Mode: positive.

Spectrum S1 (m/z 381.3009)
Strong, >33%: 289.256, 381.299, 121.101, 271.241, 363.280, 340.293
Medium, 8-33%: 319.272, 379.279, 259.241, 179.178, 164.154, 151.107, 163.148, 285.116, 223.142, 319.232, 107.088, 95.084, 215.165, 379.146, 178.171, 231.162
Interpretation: The ion is C23H41O4+. A better scan would help confirm this. Some main peaks are unassigned, so the spectrum may be mixed. RT 418 s.

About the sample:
Source: Homo sapiens
Acquired on: maXis
Preparation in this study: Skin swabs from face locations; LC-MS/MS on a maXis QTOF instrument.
Treatment: Colgate facial cleanser
Material: facial skin swab
Time: day 14, 4 hours after use
Title: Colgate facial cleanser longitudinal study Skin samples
Tags: Facial cleanser, skin, temporal
